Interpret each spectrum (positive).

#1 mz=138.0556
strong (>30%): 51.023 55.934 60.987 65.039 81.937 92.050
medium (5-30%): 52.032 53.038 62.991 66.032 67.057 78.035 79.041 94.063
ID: Ion formula C7H8NO2+; adduct and structure open. Observed at 413 s.

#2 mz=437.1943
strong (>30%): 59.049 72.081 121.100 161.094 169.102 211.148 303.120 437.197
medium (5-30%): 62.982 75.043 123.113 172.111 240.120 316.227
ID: Tentatively Eplerenone, COC(=O)C1CC2=CC(=O)CCC2(C)C23OC2CC2(C)C(CCC24CCC(=O)O4)C13 (C24H30O6, [M+Na]+). This scan alone may not settle the call. Estimated probability 0.52. Observed at 167 s.
Peak formulas, by exact mass: 437.197 C24H30NaO6+ (precursor); 211.148 C16H19+; 169.102 C13H13+; 161.094 C9H14NaO+; 75.043 C3H7O2+; 59.049 C3H7O+
Candidates for C24H30O6 [M+Na]+, with the chance of each: Eplerenone, COC(=O)C1CC2=CC(=O)CCC2(C)C23OC2CC2(C)C(CCC24CCC(=O)O4)C13, p=52%; none of these, p=48%

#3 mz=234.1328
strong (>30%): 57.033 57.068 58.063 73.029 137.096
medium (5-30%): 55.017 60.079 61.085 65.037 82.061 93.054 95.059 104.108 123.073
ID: Best ion formula, uncertain: C10H20NO5+. Estimated probability 0.85. Observed at 308 s.
Peak formulas, by exact mass: 137.096 C9H13O+; 104.108 C5H14NO+; 93.054 C3H9O3+; 73.029 C3H5O2+; 60.079 C3H10N+; 57.033 C3H5O+; 55.017 C3H3O+
Candidates for C10H16O5 [M+NH4]+, with the chance of each: 1-[1-(oxiran-2-ylmethoxy)ethoxy]ethyl prop-2-enoate, C=CC(=O)OC(C)OC(C)OCC1CO1, p=10%; none of these, p=90%

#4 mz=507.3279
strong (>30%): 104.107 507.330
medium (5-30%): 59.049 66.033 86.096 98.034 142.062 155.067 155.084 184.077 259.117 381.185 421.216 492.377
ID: Low-mass fragments fit 104.107 C5H14NO+, 86.096 C5H12N+, 59.049 C3H7O+. Formula: undetermined. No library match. Observed at 211 s.

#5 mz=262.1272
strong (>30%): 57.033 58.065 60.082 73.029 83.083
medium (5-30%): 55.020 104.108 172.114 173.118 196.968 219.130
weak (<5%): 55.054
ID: Best ion formula, uncertain: C11H20NO6+. Estimated probability 0.52. Observed at 323 s.
Peak formulas, by exact mass: 173.118 C9H17O3+; 104.108 C5H14NO+; 73.029 C3H5O2+; 58.065 C3H8N+; 57.033 C3H5O+; 55.054 C4H7+

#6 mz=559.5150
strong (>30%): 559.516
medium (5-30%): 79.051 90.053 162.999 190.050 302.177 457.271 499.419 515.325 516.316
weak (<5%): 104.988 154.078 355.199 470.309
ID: Ion formula C34H68N2NaO2+; adduct and structure open. Another ion of the same compound would help confirm this. Observed at 304 s.

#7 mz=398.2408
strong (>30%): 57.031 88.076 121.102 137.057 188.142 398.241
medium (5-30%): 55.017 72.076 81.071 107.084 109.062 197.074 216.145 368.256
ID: Best ion formula, uncertain: C21H33N3NaO3+. Another ion of the same compound would help confirm this. Estimated probability 0.69. Observed at 279 s.
Peak formulas, by exact mass: 398.241 C21H33N3NaO3+ (precursor); 137.057 C6H10NaO2+; 121.102 C9H13+; 88.076 C4H10NO+; 81.071 C6H9+; 55.017 C3H3O+

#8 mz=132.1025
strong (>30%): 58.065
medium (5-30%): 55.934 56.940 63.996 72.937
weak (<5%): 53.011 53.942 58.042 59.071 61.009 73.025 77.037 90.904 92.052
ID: Ion C6H14NO2+, likely [M+H]+ of C6H13NO2; structure open. Estimated probability 0.82. Observed at 406 s.
Peak formulas, by exact mass: 58.065 C3H8N+

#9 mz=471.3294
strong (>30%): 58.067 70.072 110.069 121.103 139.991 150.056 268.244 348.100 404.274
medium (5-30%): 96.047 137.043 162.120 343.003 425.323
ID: Losses from the precursor: CH2O2 to 425.323. Formula: undetermined. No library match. Observed at 198 s.

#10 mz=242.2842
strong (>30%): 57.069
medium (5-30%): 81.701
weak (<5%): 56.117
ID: Ion formula C16H36N+; adduct and structure open. Likely class: Organonitrogen compounds. This scan alone may not settle the call. Estimated probability 0.98. Observed at 338 s.
Peak formulas, by exact mass: 57.069 C4H9+

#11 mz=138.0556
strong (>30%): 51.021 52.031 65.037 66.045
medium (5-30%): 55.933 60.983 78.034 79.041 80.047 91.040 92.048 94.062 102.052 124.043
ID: Ion formula C7H8NO2+; adduct and structure open. This scan alone may not settle the call. Much of the strong signal is not assigned to this ion. Observed at 189 s.

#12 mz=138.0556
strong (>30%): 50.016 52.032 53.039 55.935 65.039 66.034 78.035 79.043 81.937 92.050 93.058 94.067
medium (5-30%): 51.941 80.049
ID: Best ion formula, uncertain: C7H8NO2+. This scan alone may not settle the call. Estimated probability 0.89. Observed at 365 s.
Peak formulas, by exact mass: 92.050 C6H6N+; 78.035 C5H4N+; 66.034 C4H4N+; 65.039 C5H5+; 53.039 C4H5+

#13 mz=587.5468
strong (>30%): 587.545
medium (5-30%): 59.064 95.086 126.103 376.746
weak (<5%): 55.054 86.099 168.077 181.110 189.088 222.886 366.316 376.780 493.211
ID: Ion formula C36H72N2NaO2+; adduct and structure open. Another ion of the same compound would help confirm this. Observed at 280 s.

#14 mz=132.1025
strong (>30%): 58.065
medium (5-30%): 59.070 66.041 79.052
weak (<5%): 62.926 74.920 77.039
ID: Ion formula C6H14NO2+; adduct and structure open. This scan alone may not settle the call. Estimated probability 0.93. Observed at 313 s.
Peak formulas, by exact mass: 58.065 C3H8N+
Candidates, with the chance of each: Alanine betaine, CC(C(=O)[O-])[N+](C)(C)C as [M+H]+, p=27%; (2-methoxy-2-oxoethyl)-trimethylazanium, COC(=O)C[N+](C)(C)C as [M]+, p=5%; Beta-alanine betaine, C[N+](C)(C)CCC(=O)[O-] as [M+H]+, p=3%; (3-hydroxy-2-oxopropyl)-trimethylazanium, C[N+](C)(C)CC(=O)CO as [M]+, p=3%; none of these, p=62%

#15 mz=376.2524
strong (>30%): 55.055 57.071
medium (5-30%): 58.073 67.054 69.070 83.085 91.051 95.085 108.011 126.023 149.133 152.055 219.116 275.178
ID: A weak lead: FA 17:1 amide of taurine, C19H37NO4S, [M+H]+. This scan alone may not settle the call. Estimated probability 0.66. Observed at 176 s.
Peak formulas, by exact mass: 149.133 C11H17+; 108.011 C2H6NO2S+; 95.085 C7H11+; 83.085 C6H11+; 69.070 C5H9+; 67.054 C5H7+; 57.071 C4H9+; 55.055 C4H7+

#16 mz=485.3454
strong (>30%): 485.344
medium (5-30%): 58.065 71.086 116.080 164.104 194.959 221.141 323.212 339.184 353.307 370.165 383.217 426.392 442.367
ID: Best ion formula, uncertain: C27H49O7+. Another ion of the same compound would help confirm this. Observed at 206 s.

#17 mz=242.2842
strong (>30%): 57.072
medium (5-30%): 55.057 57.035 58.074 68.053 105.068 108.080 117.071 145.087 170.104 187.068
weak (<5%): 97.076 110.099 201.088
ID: Best ion formula, uncertain: C16H36N+. Much of the strong signal is not assigned to this ion. Observed at 195 s.

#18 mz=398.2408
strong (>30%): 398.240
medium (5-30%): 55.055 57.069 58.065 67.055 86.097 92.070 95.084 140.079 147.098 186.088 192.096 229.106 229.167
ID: Ion C21H33N3NaO3+, likely [M+Na]+ of C21H33N3O3; structure open. Another ion of the same compound would help confirm this. Estimated probability 0.73. Observed at 165 s.
Peak formulas, by exact mass: 398.240 C21H33N3NaO3+ (precursor); 229.167 C13H22N2Na+; 140.079 C4H11N3NaO+; 92.070 C3H10NO2+; 86.097 C5H12N+; 67.055 C5H7+; 58.065 C3H8N+; 57.069 C4H9+; 55.055 C4H7+

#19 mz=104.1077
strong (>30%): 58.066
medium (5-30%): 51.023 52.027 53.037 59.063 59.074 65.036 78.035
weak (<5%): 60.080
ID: Ion formula C5H14NO+; adduct and structure open. Likely class: Organonitrogen compounds. This scan alone may not settle the call. Estimated probability 0.94. Observed at 311 s.
Peak formulas, by exact mass: 58.066 C3H8N+; 53.037 C4H5+

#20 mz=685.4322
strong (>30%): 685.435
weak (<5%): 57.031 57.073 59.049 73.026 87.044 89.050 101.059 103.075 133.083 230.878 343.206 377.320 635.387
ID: Best ion formula, uncertain: C42H63NaO4P+. Another ion of the same compound would help confirm this. Observed at 317 s.

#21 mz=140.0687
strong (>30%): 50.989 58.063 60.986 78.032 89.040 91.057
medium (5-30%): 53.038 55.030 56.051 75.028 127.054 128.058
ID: Best ion formula, uncertain: C7H10NO2+. This scan alone may not settle the call. Much of the strong signal is not assigned to this ion. Observed at 186 s.

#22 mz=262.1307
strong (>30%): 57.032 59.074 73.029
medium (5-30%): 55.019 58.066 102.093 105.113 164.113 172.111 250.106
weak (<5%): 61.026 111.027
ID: Low-mass fragments fit 105.113 C3H13N4+, 102.093 C5H12NO+, 73.029 C3H5O2+, 58.066 C3H8N+, 57.032 C3H5O+, 55.019 C3H3O+. Formula: undetermined. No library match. Observed at 316 s.

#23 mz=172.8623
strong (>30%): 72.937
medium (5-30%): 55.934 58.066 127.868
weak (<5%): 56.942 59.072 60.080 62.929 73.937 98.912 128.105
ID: Reads as inorganic or metal-containing ion. Estimated probability 0.80. Observed at 366 s.

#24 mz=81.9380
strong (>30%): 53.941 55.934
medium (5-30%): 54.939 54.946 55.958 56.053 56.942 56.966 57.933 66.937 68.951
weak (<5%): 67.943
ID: Reads as inorganic or metal-containing ion. Estimated probability 0.80. Observed at 395 s.

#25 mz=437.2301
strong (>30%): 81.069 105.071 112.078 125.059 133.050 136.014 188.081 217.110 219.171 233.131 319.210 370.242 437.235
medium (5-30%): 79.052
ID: Low-mass fragments fit 105.071 C8H9+. Formula: undetermined. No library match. Observed at 196 s.

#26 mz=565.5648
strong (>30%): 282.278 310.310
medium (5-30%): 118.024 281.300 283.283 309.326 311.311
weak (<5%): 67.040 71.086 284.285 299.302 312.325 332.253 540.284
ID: [M+H]+ of C36H72N2O2; probably N-[2-(hexadecanoylamino)ethyl]octadecanamide, CCCCCCCCCCCCCCCCCC(=O)NCCNC(=O)CCCCCCCCCCCCCCC or a near isomer. Likely class: Fatty Acyls. This scan alone may not settle the call. Estimated probability 0.73. Observed at 287 s.
Peak formulas, by exact mass: 310.310 C20H40NO+; 309.326 C20H41N2+; 282.278 C18H36NO+; 71.086 C5H11+
Candidates for C36H72N2O2 [M+H]+, with the chance of each: N-[2-(hexadecanoylamino)ethyl]octadecanamide, CCCCCCCCCCCCCCCCCC(=O)NCCNC(=O)CCCCCCCCCCCCCCC, p=73%; none of these, p=27%

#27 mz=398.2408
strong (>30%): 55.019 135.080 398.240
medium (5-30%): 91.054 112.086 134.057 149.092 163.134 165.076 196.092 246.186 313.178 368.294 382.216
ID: Best ion formula, uncertain: C23H32N3O3+. This scan alone may not settle the call. Estimated probability 0.60. Observed at 351 s.
Peak formulas, by exact mass: 398.240 C23H32N3O3+ (precursor); 313.178 C20H25O3+; 246.186 C16H24NO+; 149.092 C5H13N2O3+; 135.080 C9H11O+; 134.057 C3H8N3O3+; 112.086 C5H10N3+; 91.054 C7H7+; 55.019 C3H3O+

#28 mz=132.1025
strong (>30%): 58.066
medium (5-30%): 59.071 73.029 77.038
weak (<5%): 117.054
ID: Ion C6H14NO2+, likely [M+H]+ of C6H13NO2; structure open. Estimated probability 0.87. Observed at 248 s.
Peak formulas, by exact mass: 73.029 C3H5O2+; 58.066 C3H8N+

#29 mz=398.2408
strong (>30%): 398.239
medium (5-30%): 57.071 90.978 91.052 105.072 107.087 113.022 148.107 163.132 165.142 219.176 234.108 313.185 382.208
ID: Low-mass fragments fit 163.132 C8H19O3+, 107.087 C8H11+. Formula: undetermined. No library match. Observed at 306 s.

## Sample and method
Study organism: Marine sponges, algae and tunicates
Study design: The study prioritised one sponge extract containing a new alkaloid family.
Sample: material: marine sponge n-BuOH extract; extract: n-BuOH partition of EtOH extract; method: UPLC-QTOF MS/MS, Agilent 6545
Dataset: Marine Specimens Lab
Accession: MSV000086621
